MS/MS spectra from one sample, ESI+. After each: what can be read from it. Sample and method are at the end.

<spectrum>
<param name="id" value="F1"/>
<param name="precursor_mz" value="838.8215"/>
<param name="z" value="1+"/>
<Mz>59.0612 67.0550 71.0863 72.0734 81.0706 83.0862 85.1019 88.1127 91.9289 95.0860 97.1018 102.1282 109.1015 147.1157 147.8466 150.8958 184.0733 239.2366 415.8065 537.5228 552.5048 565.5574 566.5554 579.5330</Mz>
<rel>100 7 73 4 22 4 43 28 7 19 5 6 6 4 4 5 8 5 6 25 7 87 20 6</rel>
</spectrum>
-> Ion formula C53H108NO5+; adduct and structure open. Likely class: Glycerolipids. Observed at 834 s.
Peak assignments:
566.5554: C36H72NO3+
565.5574: C37H73O3+
537.5228: C35H69O3+
239.2366: C16H31O+
109.1015: C8H13+
97.1018: C7H13+
95.0860: C7H11+
85.1019: C6H13+
83.0862: C6H11+
81.0706: C6H9+
71.0863: C5H11+
67.0550: C5H7+

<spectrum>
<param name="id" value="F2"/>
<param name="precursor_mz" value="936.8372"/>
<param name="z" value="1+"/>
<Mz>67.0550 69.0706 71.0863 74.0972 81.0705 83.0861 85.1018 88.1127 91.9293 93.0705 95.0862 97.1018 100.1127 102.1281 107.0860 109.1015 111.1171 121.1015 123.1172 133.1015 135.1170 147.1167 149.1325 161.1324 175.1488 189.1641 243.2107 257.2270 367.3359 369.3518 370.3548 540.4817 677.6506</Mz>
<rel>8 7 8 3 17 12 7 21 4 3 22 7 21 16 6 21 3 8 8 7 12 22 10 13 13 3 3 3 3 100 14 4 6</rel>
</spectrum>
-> Fragments with one fitting formula: 135.1170 C10H15+, 133.1015 C10H13+, 123.1172 C9H15+, 121.1015 C9H13+, 109.1015 C8H13+, 107.0860 C8H11+, 102.1281 C6H16N+, 100.1127 C6H14N+, 97.1018 C7H13+, 95.0862 C7H11+, 88.1127 C5H14N+, 85.1018 C6H13+, 83.0861 C6H11+, 81.0705 C6H9+, 71.0863 C5H11+, 69.0706 C5H9+, 67.0550 C5H7+. Observed at 845 s.

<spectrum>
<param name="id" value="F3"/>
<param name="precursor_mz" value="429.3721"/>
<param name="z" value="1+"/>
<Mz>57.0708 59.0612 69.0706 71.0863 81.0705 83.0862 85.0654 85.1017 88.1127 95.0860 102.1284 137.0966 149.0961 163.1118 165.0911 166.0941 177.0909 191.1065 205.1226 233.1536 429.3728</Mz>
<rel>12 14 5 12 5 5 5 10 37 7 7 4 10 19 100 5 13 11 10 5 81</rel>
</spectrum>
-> Ion formula probably C29H49O2+. Likely class: Prenol lipids. Observed at 832 s.
Peak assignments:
429.3728: precursor
233.1536: C15H21O2+ (C14H28 lost)
205.1226: C13H17O2+
191.1065: C12H15O2+
177.0909: C11H13O2+
165.0911: C10H13O2+
163.1118: C11H15O+
149.0961: C10H13O+
137.0966: C9H13O+
95.0860: C7H11+
85.1017: C6H13+
85.0654: C5H9O+
83.0862: C6H11+
81.0705: C6H9+
71.0863: C5H11+
69.0706: C5H9+
57.0708: C4H9+

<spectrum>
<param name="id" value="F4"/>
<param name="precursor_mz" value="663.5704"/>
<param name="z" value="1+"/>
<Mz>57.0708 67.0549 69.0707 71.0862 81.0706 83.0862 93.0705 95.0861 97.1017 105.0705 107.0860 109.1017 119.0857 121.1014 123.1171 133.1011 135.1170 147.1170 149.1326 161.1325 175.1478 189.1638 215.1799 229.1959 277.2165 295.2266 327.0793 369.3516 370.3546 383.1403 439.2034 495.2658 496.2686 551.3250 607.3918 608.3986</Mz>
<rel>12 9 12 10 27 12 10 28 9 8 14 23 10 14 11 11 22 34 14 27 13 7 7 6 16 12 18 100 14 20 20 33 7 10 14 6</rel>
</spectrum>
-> C45H75O3+; most likely C45H74O3 as [M+H]+. No structure assigned. Likely class: Steroids and steroid derivatives. Observed at 832 s.
Ranked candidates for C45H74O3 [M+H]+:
CCCCCCCc1ccc(CCCCCCC(=O)OC2CCC3(C)C(=CCC4C3CCC3(C)C(C(C)CCCC(C)C)CCC43)C2)o1, p=0.10
CCCCCc1ccc(CCCCCCCCC(=O)OC2CCC3(C)C(=CCC4C3CCC3(C)C(C(C)CCCC(C)C)CCC43)C2)o1, p=0.05
CCCCCc1oc(CCCCCCC(=O)OC2CCC3(C)C(=CCC4C3CCC3(C)C(C(C)CCCC(C)C)CCC43)C2)c(C)c1C, p=0.04
not listed, p=0.81
Peak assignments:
369.3516: C27H45+
295.2266: C18H31O3+
277.2165: C18H29O2+
229.1959: C17H25+
215.1799: C16H23+
189.1638: C14H21+
175.1478: C13H19+
161.1325: C12H17+
149.1326: C11H17+
147.1170: C11H15+
135.1170: C10H15+
133.1011: C10H13+
123.1171: C9H15+
121.1014: C9H13+
119.0857: C9H11+
109.1017: C8H13+
107.0860: C8H11+
105.0705: C8H9+
97.1017: C7H13+
95.0861: C7H11+
93.0705: C7H9+
83.0862: C6H11+
81.0706: C6H9+
71.0862: C5H11+
69.0707: C5H9+
67.0549: C5H7+
57.0708: C4H9+

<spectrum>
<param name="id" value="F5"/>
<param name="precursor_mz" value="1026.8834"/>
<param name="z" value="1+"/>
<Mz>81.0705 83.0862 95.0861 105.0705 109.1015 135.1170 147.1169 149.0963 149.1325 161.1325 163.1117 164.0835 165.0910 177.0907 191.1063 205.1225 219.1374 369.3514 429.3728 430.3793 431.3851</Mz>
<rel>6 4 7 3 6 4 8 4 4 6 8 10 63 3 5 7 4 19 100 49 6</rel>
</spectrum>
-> Fragments with one fitting formula: 147.1169 C11H15+, 109.1015 C8H13+, 95.0861 C7H11+, 81.0705 C6H9+. Observed at 832 s.

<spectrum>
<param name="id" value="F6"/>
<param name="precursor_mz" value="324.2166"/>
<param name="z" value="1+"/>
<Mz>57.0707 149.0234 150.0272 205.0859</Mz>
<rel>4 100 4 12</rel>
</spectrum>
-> [M+NH4]+ of C18H26O4; a weak lead is 2-O-(3-methylbutyl) 1-O-pentyl benzene-1,2-dicarboxylate, CCCCCOC(=O)c1ccccc1C(=O)OCCC(C)C or something close to it. Likely class: Benzene and substituted derivatives. Observed at 841 s.
Peak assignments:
149.0234: C8H5O3+ (C10H25NO lost)

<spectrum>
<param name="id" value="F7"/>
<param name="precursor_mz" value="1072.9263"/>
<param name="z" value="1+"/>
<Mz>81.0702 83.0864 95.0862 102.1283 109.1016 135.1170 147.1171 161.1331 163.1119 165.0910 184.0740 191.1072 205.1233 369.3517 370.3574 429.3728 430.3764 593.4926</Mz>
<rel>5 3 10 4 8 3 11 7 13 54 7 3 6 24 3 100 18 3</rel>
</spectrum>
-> Fragments with one fitting formula: 161.1331 C12H17+, 147.1171 C11H15+, 109.1016 C8H13+, 95.0862 C7H11+, 81.0702 C6H9+. Observed at 841 s.

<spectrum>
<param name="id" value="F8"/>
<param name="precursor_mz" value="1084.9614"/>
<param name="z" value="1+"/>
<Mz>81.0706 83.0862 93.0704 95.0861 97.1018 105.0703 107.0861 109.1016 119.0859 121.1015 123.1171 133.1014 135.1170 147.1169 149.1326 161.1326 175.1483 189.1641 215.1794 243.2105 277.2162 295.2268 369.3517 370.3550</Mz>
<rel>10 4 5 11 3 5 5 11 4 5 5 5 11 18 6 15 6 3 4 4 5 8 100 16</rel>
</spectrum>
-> Fragments with one fitting formula: 161.1326 C12H17+, 149.1326 C11H17+, 147.1169 C11H15+, 135.1170 C10H15+, 133.1014 C10H13+, 109.1016 C8H13+, 107.0861 C8H11+, 95.0861 C7H11+, 81.0706 C6H9+. Observed at 837 s.

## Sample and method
Organism or sample type: Homo sapiens
Study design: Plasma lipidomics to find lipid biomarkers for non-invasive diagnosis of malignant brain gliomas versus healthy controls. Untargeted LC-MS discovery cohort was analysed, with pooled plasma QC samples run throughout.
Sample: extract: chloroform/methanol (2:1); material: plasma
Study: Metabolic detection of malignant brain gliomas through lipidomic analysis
